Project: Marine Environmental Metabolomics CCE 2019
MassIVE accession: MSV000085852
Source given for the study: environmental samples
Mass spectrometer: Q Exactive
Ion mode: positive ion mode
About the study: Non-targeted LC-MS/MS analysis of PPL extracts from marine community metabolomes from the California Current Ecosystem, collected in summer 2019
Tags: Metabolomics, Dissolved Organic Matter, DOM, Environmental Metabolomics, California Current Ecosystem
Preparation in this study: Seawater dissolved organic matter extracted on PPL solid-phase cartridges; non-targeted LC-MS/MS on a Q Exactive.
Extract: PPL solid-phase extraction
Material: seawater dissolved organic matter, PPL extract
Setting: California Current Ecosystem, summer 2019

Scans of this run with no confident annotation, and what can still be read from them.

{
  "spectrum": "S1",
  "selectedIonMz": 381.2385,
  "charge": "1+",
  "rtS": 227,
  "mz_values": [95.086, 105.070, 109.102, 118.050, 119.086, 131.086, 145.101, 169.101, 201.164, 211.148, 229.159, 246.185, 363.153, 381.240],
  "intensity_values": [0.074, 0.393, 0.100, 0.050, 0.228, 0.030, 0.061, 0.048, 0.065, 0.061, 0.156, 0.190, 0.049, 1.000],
  "label": ["C7H11+", "C8H9+", "C8H13+", "C4H8NO3+", "C9H11+", "C10H11+", "C11H13+", "C13H13+", "C15H21+", "", "C16H21O+", "C16H24NO+", "", "C20H33N2O5+ (precursor)"]
}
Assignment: Ion formula probably C20H33N2O5+. Another ion of the same compound would help confirm this.

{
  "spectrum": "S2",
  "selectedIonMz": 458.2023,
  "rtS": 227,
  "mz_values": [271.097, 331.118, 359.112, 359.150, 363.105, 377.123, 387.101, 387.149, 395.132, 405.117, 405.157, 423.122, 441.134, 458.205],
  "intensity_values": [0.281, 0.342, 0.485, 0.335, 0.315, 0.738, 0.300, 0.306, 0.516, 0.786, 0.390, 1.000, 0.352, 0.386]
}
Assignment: Ion C21H32NO10+, likely [M+NH4]+ of C21H28O10; structure open.

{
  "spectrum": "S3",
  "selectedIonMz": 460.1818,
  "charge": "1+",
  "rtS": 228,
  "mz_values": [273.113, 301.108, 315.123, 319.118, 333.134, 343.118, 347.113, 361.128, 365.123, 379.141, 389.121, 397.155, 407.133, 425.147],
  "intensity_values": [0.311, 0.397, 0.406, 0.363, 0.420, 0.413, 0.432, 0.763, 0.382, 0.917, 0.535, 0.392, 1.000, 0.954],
  "label": ["", "C17H17O5+", "C18H19O5+", "C17H19O6+", "C18H21O6+", "C19H19O6+", "C18H19O7+", "C19H21O7+ loss of CH9NO4", "C18H21O8+ loss of C2H9NO3", "C19H23O8+ loss of CH7NO3", "", "", "", ""]
}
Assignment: Ion C20H30NO11+, likely [M+NH4]+ of C20H26O11; structure open.

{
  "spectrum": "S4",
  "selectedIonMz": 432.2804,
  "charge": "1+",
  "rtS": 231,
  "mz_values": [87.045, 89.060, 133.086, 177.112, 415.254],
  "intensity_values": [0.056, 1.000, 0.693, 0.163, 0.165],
  "label": ["C4H7O2+", "C4H9O2+", "C6H13O3+", "C8H17O4+", "C18H39O10+ loss of NH3"]
}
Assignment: Likely Nonaethylene glycol, OCCOCCOCCOCCOCCOCCOCCOCCOCCO (C18H38O10, [M+NH4]+). Class: Organooxygen compounds.
Candidates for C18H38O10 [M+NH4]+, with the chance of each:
  0.88 Nonaethylene glycol, OCCOCCOCCOCCOCCOCCOCCOCCOCCO
  0.12 something else

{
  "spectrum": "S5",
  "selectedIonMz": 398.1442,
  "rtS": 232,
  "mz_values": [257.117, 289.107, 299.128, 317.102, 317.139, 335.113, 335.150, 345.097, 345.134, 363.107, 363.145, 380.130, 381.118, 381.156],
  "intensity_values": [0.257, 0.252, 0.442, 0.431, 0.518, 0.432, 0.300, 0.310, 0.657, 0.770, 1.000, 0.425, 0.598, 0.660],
  "label": ["C16H17O3+", "C16H17O5+", "", "C17H17O6+ loss of CH7NO3", "", "C17H19O7+ loss of CH5NO2", "", "C18H17O7+ loss of 2 H2O + NH3", "", "", "", "", "C18H21O9+ loss of NH3", ""]
}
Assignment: Composition C18H24NO9+; not identified further.

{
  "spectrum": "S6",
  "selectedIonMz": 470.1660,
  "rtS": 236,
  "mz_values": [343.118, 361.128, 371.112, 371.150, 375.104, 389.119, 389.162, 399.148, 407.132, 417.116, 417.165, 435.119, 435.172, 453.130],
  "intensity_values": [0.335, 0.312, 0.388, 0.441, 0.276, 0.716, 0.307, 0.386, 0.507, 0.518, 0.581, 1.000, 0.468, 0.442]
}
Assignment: Ion formula probably C21H28NO11+.

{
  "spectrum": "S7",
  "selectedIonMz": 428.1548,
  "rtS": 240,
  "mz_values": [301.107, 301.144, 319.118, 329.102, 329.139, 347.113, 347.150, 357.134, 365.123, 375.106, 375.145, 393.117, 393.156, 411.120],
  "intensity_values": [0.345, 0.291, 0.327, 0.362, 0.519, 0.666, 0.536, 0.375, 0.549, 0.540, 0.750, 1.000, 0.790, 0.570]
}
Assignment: Ion C19H26NO10+, likely [M+NH4]+ of C19H22O10; structure open.

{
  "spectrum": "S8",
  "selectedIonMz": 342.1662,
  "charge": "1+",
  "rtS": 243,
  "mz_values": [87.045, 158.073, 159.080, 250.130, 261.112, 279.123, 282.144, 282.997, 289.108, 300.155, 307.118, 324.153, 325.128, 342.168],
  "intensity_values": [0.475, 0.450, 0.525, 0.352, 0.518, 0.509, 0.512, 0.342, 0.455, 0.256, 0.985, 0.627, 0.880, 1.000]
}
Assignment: Ion formula probably C15H24N3O6+. This scan alone may not settle the call.

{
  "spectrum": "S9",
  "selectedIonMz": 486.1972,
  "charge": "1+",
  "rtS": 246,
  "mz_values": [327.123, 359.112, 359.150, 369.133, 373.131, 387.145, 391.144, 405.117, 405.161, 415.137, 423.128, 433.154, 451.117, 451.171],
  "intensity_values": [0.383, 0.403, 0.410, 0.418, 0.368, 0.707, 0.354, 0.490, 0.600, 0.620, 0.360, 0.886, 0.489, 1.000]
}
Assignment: Ion C22H32NO11+, likely [M+NH4]+ of C22H28O11; structure open.

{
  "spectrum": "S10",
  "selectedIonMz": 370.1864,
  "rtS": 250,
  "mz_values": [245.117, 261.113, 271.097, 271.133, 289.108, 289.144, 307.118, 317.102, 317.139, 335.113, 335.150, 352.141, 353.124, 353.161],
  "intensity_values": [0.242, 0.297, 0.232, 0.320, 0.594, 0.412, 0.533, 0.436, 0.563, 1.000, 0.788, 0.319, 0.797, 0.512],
  "label": ["C15H17O3+", "C15H17O4+", "C16H15O4+ loss of C2H13NO3", "C17H19O3+ loss of CH9NO4", "C16H17O5+ loss of C2H11NO2", "C17H21O4+ loss of CH7NO3", "C16H19O6+ loss of C2H9NO", "", "C18H21O5+ loss of 2 H2O + NH3", "", "C18H23O6+ loss of H2O + NH3", "", "", "C18H25O7+ loss of NH3"]
}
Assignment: Ion C18H28NO7+, likely [M+NH4]+ of C18H24O7; structure open.

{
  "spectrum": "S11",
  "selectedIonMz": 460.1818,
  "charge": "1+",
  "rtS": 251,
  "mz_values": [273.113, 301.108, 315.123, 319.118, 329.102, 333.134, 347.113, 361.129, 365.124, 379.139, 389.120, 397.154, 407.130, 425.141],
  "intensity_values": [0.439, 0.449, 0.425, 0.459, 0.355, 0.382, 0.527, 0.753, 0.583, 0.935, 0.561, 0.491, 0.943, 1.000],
  "label": ["", "C17H17O5+", "C18H19O5+", "C17H19O6+", "C18H17O6+", "C18H21O6+", "C18H19O7+", "C19H21O7+ loss of CH9NO4", "C18H21O8+ loss of C2H9NO3", "C19H23O8+ loss of CH7NO3", "", "", "", ""]
}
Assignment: Composition C20H30NO11+; not identified further.

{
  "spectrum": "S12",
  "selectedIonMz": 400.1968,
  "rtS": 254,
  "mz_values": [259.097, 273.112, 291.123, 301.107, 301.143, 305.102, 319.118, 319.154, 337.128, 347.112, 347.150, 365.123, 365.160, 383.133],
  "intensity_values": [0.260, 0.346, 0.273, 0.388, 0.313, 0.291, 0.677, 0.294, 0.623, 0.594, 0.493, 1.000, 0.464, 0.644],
  "label": ["", "C16H17O4+", "C16H19O5+", "C17H17O5+ loss of C2H13NO3", "C18H21O4+ loss of CH9NO4", "C16H17O6+ loss of C3H13NO2", "C17H19O6+ loss of C2H11NO2", "C18H23O5+ loss of CH7NO3", "C17H21O7+ loss of C2H9NO", "", "C19H23O6+ loss of 2 H2O + NH3", "", "C19H25O7+ loss of H2O + NH3", ""]
}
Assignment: Ion C19H30NO8+, likely [M+NH4]+ of C19H26O8; structure open.

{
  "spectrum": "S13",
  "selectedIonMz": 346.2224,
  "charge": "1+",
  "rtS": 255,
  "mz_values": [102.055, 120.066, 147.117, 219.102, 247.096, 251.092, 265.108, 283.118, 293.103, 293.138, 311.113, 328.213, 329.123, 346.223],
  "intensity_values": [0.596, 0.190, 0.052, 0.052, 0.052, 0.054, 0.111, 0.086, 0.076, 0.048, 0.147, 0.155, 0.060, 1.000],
  "label": ["C4H8NO2+", "C4H10NO3+", "C11H15+", "", "", "", "", "", "", "", "", "C17H30NO5+ loss of H2O", "", "C17H32NO6+ (precursor)"]
}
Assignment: Ion C17H32NO6+, likely [M+H]+ of C17H31NO6; structure open.
Candidates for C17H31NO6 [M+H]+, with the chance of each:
  0.18 CC(O)C(NC(=O)CCCCCCCCCCCC(=O)O)C(=O)O
  0.82 something else

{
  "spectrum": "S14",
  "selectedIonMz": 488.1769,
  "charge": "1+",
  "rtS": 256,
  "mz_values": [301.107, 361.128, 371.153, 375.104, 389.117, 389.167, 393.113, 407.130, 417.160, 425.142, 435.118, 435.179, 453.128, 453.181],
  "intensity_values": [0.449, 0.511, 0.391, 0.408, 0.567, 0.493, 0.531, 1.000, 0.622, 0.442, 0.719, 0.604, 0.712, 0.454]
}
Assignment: Composition C21H30NO12+; not identified further. This scan alone may not settle the call.

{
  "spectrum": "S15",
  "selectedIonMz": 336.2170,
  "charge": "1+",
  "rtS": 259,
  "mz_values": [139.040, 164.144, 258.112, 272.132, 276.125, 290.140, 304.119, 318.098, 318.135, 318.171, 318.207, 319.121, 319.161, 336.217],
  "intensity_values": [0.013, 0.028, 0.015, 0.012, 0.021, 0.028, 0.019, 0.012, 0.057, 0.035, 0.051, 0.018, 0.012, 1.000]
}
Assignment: Composition C19H30NO4+; not identified further. This scan alone may not settle the call.

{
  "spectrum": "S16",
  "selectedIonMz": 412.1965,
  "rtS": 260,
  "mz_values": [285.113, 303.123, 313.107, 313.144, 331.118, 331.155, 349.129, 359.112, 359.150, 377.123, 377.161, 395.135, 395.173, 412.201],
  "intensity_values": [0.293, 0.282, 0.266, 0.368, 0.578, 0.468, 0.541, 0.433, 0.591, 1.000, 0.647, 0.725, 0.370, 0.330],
  "label": ["C17H17O4+", "C17H19O5+", "C18H17O5+ loss of C2H13NO3", "C19H21O4+ loss of CH9NO4", "C18H19O6+ loss of C2H11NO2", "C19H23O5+ loss of CH7NO3", "C18H21O7+ loss of C2H9NO", "", "C20H23O6+ loss of 2 H2O + NH3", "", "C20H25O7+ loss of H2O + NH3", "", "", "C20H30NO8+ (precursor)"]
}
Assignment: Ion C20H30NO8+, likely [M+NH4]+ of C20H26O8; structure open.

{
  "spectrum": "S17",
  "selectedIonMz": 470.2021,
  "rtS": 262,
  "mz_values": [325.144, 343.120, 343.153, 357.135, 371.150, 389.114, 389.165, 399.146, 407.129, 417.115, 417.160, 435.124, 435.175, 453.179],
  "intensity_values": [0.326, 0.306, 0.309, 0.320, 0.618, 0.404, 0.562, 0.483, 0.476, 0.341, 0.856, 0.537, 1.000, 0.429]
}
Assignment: Ion C22H32NO10+, likely [M+NH4]+ of C22H28O10; structure open.

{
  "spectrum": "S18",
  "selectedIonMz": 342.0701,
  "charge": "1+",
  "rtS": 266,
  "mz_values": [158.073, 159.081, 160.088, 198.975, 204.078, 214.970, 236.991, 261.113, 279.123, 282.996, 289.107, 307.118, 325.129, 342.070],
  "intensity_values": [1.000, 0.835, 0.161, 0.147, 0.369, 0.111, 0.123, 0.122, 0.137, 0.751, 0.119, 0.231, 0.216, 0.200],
  "label": ["C11H10O+•", "C11H11O+", "C11H12O+•", "C8H8BrO+", "C12H12O3+•", "C8H8BrO2+", "C11H10BrO+", "", "", "C12H12BrO3+ loss of C3H9N", "", "", "", "C15H21BrNO3+ (precursor)"]
}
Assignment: Ion formula probably C15H21BrNO3+.

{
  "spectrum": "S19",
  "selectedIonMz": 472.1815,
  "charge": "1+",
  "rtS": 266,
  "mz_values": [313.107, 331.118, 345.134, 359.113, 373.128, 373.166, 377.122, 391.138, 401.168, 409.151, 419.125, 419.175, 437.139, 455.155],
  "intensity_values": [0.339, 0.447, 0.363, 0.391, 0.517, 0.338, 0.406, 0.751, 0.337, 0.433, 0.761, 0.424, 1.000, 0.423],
  "label": ["C18H17O5+", "C18H19O6+", "C19H21O6+", "C19H19O7+", "C20H21O7+ loss of CH9NO4", "", "", "C20H23O8+ loss of CH7NO3", "C18H27NO9+•", "C20H25O9+ loss of CH5NO2", "", "", "", "C21H27O11+ loss of NH3"]
}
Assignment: Composition C21H30NO11+; not identified further.

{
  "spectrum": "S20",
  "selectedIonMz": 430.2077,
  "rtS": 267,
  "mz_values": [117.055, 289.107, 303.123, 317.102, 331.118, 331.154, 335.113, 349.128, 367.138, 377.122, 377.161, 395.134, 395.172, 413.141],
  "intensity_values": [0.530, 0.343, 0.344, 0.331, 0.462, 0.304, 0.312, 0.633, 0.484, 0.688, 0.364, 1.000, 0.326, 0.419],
  "label": ["C5H9O3+", "", "C17H19O5+", "C17H17O6+", "C18H19O6+ loss of C2H13NO3", "C19H23O5+ loss of CH9NO4", "C17H19O7+ loss of C3H13NO2", "C18H21O7+ loss of C2H11NO2", "", "", "C20H25O7+ loss of 2 H2O + NH3", "", "C20H27O8+ loss of H2O + NH3", ""]
}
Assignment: Ion C20H32NO9+, likely [M+NH4]+ of C20H28O9; structure open.

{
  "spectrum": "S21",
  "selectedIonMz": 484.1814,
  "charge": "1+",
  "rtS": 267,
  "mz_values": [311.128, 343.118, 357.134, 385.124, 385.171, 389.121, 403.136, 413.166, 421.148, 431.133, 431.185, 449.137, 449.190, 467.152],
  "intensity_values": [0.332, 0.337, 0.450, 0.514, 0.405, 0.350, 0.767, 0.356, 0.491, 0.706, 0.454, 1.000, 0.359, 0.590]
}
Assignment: Composition C22H30NO11+; not identified further.

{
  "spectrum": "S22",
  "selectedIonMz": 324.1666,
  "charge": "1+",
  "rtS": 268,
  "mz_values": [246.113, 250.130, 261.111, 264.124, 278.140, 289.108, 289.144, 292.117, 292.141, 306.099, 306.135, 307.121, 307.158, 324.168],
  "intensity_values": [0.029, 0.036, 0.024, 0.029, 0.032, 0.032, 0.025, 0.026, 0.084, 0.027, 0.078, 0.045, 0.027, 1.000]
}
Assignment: Losses from the precursor: CH4O to 292.141. No formula scored well. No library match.

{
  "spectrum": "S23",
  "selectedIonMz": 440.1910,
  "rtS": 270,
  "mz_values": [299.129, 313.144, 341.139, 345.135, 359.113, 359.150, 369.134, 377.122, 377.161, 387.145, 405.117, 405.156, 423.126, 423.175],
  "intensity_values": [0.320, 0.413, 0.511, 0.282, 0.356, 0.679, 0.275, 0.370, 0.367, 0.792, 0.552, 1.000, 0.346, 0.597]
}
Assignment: Losses from the precursor: H2O + NH3 to 405.156. Tentative formulas, best first: C21H30NO9+ (67% of fragment height). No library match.

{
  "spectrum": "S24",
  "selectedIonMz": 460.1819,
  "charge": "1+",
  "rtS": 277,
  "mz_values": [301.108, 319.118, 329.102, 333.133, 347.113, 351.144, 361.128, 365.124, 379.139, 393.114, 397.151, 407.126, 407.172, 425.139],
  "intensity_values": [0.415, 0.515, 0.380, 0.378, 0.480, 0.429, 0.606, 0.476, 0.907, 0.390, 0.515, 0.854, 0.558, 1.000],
  "label": ["C17H17O5+", "C17H19O6+", "C18H17O6+", "C18H21O6+", "C18H19O7+", "C18H23O7+", "C19H21O7+ loss of CH9NO4", "C18H21O8+ loss of C2H9NO3", "C19H23O8+ loss of CH7NO3", "", "C19H25O9+ loss of CH5NO2", "", "", ""]
}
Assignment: Ion C20H30NO11+, likely [M+NH4]+ of C20H26O11; structure open.

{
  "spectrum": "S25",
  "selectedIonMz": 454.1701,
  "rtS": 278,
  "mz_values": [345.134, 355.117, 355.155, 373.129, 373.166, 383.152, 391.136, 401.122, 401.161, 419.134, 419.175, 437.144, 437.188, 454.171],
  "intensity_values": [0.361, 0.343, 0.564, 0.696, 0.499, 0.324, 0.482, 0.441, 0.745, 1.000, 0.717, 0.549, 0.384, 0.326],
  "label": ["C19H21O6+", "C20H19O6+ loss of CH9NO4", "", "C20H21O7+ loss of CH7NO3", "", "", "", "", "", "C21H23O9+ loss of H2O + NH3", "", "C21H25O10+ loss of NH3", "", "C21H28NO10+ (precursor)"]
}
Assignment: Ion formula probably C21H28NO10+.

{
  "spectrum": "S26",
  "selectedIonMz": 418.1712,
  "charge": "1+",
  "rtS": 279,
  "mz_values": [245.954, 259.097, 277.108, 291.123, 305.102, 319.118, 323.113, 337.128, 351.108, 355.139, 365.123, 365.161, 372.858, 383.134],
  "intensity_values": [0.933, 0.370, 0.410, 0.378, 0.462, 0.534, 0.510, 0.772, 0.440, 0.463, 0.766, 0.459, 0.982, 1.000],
  "label": ["", "C15H15O4+", "C15H17O5+", "C16H19O5+", "C16H17O6+", "C17H19O6+ loss of CH9NO4", "C16H19O7+ loss of C2H9NO3", "C17H21O7+ loss of CH7NO3", "C17H19O8+ loss of CH9NO2", "C17H23O8+ loss of CH5NO2", "C18H21O8+ loss of 2 H2O + NH3", "", "", "C18H23O9+ loss of H2O + NH3"]
}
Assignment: Ion C18H28NO10+, likely [M+NH4]+ of C18H24O10; structure open.

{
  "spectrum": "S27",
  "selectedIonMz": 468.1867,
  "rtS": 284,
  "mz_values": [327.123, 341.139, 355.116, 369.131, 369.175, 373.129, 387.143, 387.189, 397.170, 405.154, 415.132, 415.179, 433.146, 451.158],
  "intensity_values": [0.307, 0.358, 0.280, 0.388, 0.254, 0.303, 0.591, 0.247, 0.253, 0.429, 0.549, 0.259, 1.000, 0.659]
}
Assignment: Ion C22H30NO10+, likely [M+NH4]+ of C22H26O10; structure open.

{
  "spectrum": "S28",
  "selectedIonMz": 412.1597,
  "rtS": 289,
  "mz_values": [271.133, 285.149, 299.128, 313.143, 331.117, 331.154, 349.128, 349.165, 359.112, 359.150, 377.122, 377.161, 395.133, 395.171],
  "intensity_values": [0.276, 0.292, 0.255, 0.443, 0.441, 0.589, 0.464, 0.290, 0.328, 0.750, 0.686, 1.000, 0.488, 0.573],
  "label": ["C17H19O3+", "C18H21O3+", "C18H19O4+", "", "C18H19O6+ loss of CH7NO3", "", "C18H21O7+ loss of CH5NO2", "", "", "", "", "", "", ""]
}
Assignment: Ion C19H26NO9+, likely [M+NH4]+ of C19H22O9; structure open.

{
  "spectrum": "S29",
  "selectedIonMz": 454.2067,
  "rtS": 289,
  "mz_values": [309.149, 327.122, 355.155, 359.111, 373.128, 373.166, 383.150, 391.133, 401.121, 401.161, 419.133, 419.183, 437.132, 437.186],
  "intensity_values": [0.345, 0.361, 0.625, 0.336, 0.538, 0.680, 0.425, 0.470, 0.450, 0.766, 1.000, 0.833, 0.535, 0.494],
  "label": ["C20H21O3+", "C19H19O5+", "C21H23O5+ loss of CH9NO4", "", "C20H21O7+ loss of C2H11NO2", "C21H25O6+ loss of CH7NO3", "C22H23O6+ loss of H9NO3", "", "", "C22H25O7+ loss of 2 H2O + NH3", "", "", "", ""]
}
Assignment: Composition C22H32NO9+; not identified further.
